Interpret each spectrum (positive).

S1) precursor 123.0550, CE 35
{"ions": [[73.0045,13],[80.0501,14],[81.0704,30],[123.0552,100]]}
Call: Ion formula probably C6H7N2O+. Retention time: 6.0 min.

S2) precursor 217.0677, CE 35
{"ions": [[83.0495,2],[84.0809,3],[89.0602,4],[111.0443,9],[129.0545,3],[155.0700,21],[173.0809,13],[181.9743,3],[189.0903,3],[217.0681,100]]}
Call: By mass alone: 89.0602 C4H9O2+. Often a marker: 89.0602 (polyethylene glycol unit); isomers are possible. Retention time: 5.2 min.

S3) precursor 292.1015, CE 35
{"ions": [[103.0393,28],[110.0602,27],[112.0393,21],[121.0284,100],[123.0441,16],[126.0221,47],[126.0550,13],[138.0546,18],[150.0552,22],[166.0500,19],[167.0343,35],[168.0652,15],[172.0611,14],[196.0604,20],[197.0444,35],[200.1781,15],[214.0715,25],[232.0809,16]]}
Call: The ion is C11H18NO8+. Class: Organooxygen compounds. (p = 1.00). Retention time: 6.3 min.
Assigned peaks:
  m/z 103.0393 C4H7O3+
  m/z 110.0602 C6H8NO+
  m/z 112.0393 C5H6NO2+
  m/z 121.0284 C7H5O2+
  m/z 123.0441 C7H7O2+
  m/z 126.0550 C6H8NO2+
  m/z 138.0546 C7H8NO2+
  m/z 150.0552 C8H8NO2+
  m/z 166.0500 C8H8NO3+
  m/z 167.0343 C8H7O4+
  m/z 168.0652 C8H10NO3+
  m/z 172.0611 C7H10NO4+
  m/z 196.0604 C9H10NO4+ loss of C2H8O4
  m/z 197.0444 C9H9O5+ loss of C2H9NO3
  m/z 214.0715 C9H12NO5+ loss of C2H6O3
  m/z 232.0809 C9H14NO6+ loss of C2H4O2
Ranked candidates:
  0.30 N-acetylneuraminate, CC(=O)NC1C(O)CC(O)(C(=O)O)OC1C(O)C(O)CO as [M+H-H2O]+
  0.13 5-N-Acetyl-2-deoxy-2,3-didehydro-neuraminic acid, CC(=O)NC1C(O)C=C(C(=O)O)OC1C(O)C(O)CO as [M+H]+
  0.09 CC(=O)NC1C(O)CC2(O)OC1C(C(O)CO)OC2=O as [M+H]+
  0.07 CC(=O)NC1C2CC(O)(OC1C(O)C(O)CO)C(=O)O2 as [M+H]+
  0.06 C#CNC1C(O)CC(O)(C(=O)O)OC1C(O)C(O)CO as [M+H]+
  0.35 something else

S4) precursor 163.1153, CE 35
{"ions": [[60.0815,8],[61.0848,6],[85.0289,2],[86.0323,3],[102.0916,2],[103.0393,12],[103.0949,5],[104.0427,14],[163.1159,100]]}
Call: The ion is C7H16NO3+. What was isolated is the M+1 isotope of that ion. Retention time: 6.0 min.

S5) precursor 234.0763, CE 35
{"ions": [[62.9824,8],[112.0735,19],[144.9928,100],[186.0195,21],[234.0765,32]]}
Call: Tentatively C[N+](C)(CCO)CCCS(=O)(=O)[O-] (C7H17NO4S, [M+Na]+). Class: Organic sulfonic acids and derivatives. (p = 0.52). Retention time: 4.5 min.
Assigned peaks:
  m/z 112.0735 C4H11NNaO+
  m/z 144.9928 C3H6NaO3S+ loss of C4H11NO
  m/z 234.0765 C7H17NNaO4S+ precursor
Ranked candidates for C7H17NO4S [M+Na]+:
  0.52 C[N+](C)(CCO)CCCS(=O)(=O)[O-]
  0.48 something else

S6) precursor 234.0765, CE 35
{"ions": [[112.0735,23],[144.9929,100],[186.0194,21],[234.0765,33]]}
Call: Tentatively C[N+](C)(CCO)CCCS(=O)(=O)[O-] (C7H17NO4S, [M+Na]+). Class: Organic sulfonic acids and derivatives. (p = 0.53). Retention time: 5.1 min.
Assigned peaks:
  m/z 112.0735 C4H11NNaO+
  m/z 144.9929 C3H6NaO3S+ loss of C4H11NO
  m/z 234.0765 C7H17NNaO4S+ precursor
Ranked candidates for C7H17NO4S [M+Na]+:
  0.53 C[N+](C)(CCO)CCCS(=O)(=O)[O-]
  0.47 something else

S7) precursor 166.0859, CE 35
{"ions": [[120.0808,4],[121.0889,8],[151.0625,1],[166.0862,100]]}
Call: C9H12NO2+; most likely C9H11NO2 as [M+H]+. No structure assigned. Class: Pyridines and derivatives. (p = 0.76). Retention time: 5.1 min.
Assigned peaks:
  m/z 120.0808 C8H10N+ loss of CH2O2
  m/z 121.0889 C8H11N+•
  m/z 151.0625 C8H9NO2+•
  m/z 166.0862 C9H12NO2+ precursor
Ranked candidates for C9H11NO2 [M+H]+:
  0.14 CC1=CC(=NO)C(C)=C(C)C1=O
  0.03 2-methyl-2-pyridin-4-ylpropanoic acid, CC(C)(C(=O)O)c1ccncc1
  0.83 something else

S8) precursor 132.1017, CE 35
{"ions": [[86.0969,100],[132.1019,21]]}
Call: Tentatively Isoleucine, CCC(C)C(N)C(=O)O or a related isomer (C6H13NO2, [M+H]+). Class: Carboxylic acids and derivatives. (p = 0.53). Retention time: 4.4 min.
Assigned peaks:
  m/z 86.0969 C5H12N+ loss of CH2O2
  m/z 132.1019 C6H14NO2+ precursor
Ranked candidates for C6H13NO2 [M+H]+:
  0.53 Isoleucine, CCC(C)C(N)C(=O)O
  0.09 Leucine, CC(C)CC(N)C(=O)O
  0.03 Norleucine, CCCCC(N)C(=O)O
  0.35 something else

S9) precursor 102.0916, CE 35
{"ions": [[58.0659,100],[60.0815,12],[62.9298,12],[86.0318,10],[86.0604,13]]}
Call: Ion formula probably C5H12NO+. May be an in-source fragment. (p = 0.88). Retention time: 6.0 min.
Assigned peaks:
  m/z 58.0659 C3H8N+ loss of C2H4O
  m/z 60.0815 C3H10N+ loss of C2H2O
  m/z 86.0604 C4H8NO+ loss of CH4

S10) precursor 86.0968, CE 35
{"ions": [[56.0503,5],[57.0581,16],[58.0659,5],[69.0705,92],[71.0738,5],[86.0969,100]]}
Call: C5H12N+; most likely C5H11N as [M+H]+. No structure assigned. (p = 0.82). Retention time: 4.6 min.
Assigned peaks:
  m/z 56.0503 C3H6N+ loss of C2H6
  m/z 58.0659 C3H8N+ loss of C2H4
  m/z 69.0705 C5H9+ loss of NH3
  m/z 86.0969 C5H12N+ precursor

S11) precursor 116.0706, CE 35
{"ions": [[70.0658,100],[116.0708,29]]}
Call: Likely Proline, O=C(O)C1CCCN1 (C5H9NO2, [M+H]+). Class: Carboxylic acids and derivatives. A better scan would help confirm this. (p = 0.85). Retention time: 6.0 min.
Assigned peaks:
  m/z 70.0658 C4H8N+ pyrrolinium (proline/pyrrolidine immonium)
  m/z 116.0708 C5H10NO2+ precursor
Ranked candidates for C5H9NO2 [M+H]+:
  0.85 Proline, O=C(O)C1CCCN1
  0.15 something else

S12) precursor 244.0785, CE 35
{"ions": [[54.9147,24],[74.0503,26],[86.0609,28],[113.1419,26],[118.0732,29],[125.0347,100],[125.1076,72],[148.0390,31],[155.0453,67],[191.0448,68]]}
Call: The ion is C8H15NNaO6+. This ion alone may not settle the call. Much of the strong signal is not assigned to this ion. The spectrum may be mixed. Retention time: 5.3 min.

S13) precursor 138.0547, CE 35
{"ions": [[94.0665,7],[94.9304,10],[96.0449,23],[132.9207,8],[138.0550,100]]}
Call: The ion is C7H8NO2+. Retention time: 6.0 min.

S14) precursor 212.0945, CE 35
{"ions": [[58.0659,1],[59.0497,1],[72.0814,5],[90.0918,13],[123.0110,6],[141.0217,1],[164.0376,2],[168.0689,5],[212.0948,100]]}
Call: The ion is C7H18NO4S+. Class: Organic sulfonic acids and derivatives. (p = 1.00). Retention time: 6.1 min.
Assigned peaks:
  m/z 58.0659 C3H8N+
  m/z 59.0497 C3H7O+
  m/z 72.0814 C4H10N+
  m/z 90.0918 C4H12NO+
  m/z 123.0110 C3H7O3S+ loss of C4H11NO
  m/z 141.0217 C3H9O4S+ loss of C4H9N
  m/z 164.0376 C5H10NO3S+ loss of C2H8O
  m/z 168.0689 C5H14NO3S+ loss of C2H4O
  m/z 212.0948 C7H18NO4S+ precursor
Ranked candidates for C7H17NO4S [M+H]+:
  0.30 C[N+](C)(CCO)CCCS(=O)(=O)[O-]
  0.70 something else

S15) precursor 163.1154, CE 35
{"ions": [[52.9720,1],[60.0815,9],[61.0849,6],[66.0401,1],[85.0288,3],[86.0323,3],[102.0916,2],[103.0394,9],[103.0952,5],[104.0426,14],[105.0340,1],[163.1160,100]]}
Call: The ion is C7H16NO3+. What was isolated is the M+1 isotope of that ion. Retention time: 6.5 min.

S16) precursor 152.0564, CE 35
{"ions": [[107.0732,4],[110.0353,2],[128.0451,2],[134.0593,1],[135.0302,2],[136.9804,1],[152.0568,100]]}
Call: The ion is C5H6N5O+. Retention time: 5.9 min.

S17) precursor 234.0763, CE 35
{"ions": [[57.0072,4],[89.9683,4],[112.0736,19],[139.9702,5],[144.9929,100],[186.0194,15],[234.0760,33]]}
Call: Tentatively C[N+](C)(CCO)CCCS(=O)(=O)[O-] (C7H17NO4S, [M+Na]+). Class: Organic sulfonic acids and derivatives. (p = 0.52). Retention time: 5.8 min.
Assigned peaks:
  m/z 112.0736 C4H11NNaO+
  m/z 144.9929 C3H6NaO3S+ loss of C4H11NO
  m/z 234.0760 C7H17NNaO4S+ precursor
Ranked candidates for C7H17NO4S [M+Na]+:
  0.52 C[N+](C)(CCO)CCCS(=O)(=O)[O-]
  0.48 something else

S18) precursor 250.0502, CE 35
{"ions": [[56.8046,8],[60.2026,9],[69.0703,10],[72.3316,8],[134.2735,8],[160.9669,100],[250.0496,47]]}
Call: The ion is C7H17KNO4S+. This ion alone may not settle the call. (p = 0.98). Retention time: 5.7 min.
Assigned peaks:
  m/z 69.0703 C5H9+
  m/z 160.9669 C3H6KO3S+ loss of C4H11NO
  m/z 250.0496 C7H17KNO4S+ precursor

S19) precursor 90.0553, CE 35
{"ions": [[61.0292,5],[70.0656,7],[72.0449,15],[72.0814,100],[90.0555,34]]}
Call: The ion is C3H8NO2+. Retention time: 5.2 min.

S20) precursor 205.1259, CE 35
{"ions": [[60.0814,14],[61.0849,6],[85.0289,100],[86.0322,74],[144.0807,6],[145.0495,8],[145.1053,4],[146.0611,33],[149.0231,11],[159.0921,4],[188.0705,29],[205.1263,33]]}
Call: The ion is C9H18NO4+. What was isolated is the M+1 isotope of that ion. Retention time: 4.9 min.

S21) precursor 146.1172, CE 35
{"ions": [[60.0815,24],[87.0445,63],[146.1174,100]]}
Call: Tentatively Deoxycarnitine, C[N+](C)(C)CCCC(=O)O (C7H16NO2, [M]+). (p = 0.67). Retention time: 6.1 min.
Assigned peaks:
  m/z 60.0815 C3H10N+ loss of C4H6O2
  m/z 87.0445 C4H7O2+ loss of C3H9N
  m/z 146.1174 C7H16NO2+ precursor
Ranked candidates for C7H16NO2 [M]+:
  0.67 Deoxycarnitine, C[N+](C)(C)CCCC(=O)O
  0.16 Acetylcholine, CC(=O)OCC[N+](C)(C)C
  0.17 something else

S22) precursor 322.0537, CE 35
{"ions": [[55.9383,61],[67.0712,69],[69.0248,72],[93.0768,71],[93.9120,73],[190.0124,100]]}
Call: Ion formula probably C10H13KN5O5+. This ion alone may not settle the call. Much of the strong signal is not assigned to this ion. Retention time: 5.8 min.

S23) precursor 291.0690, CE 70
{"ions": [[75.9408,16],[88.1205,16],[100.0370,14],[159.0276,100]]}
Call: Ion formula probably C10H12N4NaO5+. (p = 0.51). Retention time: 4.6 min.
Assigned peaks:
  m/z 100.0370 C2H7NNaO2+
  m/z 159.0276 C5H4N4NaO+
Ranked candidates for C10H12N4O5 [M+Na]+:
  0.38 Inosine, O=c1nc[nH]c2c1ncn2C1OC(CO)C(O)C1O
  0.62 something else

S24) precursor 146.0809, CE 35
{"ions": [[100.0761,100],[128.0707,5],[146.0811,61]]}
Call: C6H12NO3+; most likely C6H11NO3 as [M+H]+. No structure assigned. Class: Carboxylic acids and derivatives. (p = 0.80). Retention time: 5.8 min.
Assigned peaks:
  m/z 100.0761 C5H10NO+ loss of CH2O2
  m/z 128.0707 C6H10NO2+ loss of H2O
  m/z 146.0811 C6H12NO3+ precursor
Ranked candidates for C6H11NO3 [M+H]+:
  0.11 O=C(O)C1CCC(O)CN1
  0.07 N-(2-Carboxymethyl)-morpholine, O=C(O)CN1CCOCC1
  0.05 N-butyrylglycine, CCCC(=O)NCC(=O)O
  0.04 O=C(O)C1CC(O)CCN1
  0.73 something else

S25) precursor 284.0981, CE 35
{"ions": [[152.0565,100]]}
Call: Tentatively Guanosine, Nc1nc2c(ncn2C2OC(CO)C(O)C2O)c(=O)[nH]1 or a related isomer (C10H13N5O5, [M+H]+). Class: Purine nucleosides. (p = 0.57). Retention time: 5.7 min.
Assigned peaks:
  m/z 152.0565 C5H6N5O+
Ranked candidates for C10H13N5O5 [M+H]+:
  0.21 Guanosine, Nc1nc2c(ncn2C2OC(CO)C(O)C2O)c(=O)[nH]1
  0.79 something else

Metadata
Source: Mus musculus
Instrument: Thermo Q Exactive Orbitrap
Study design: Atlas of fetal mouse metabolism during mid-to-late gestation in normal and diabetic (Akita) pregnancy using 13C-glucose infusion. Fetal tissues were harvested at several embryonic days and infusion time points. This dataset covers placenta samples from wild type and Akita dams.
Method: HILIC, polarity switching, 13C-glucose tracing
Material: placenta
Genotype: wild type
Run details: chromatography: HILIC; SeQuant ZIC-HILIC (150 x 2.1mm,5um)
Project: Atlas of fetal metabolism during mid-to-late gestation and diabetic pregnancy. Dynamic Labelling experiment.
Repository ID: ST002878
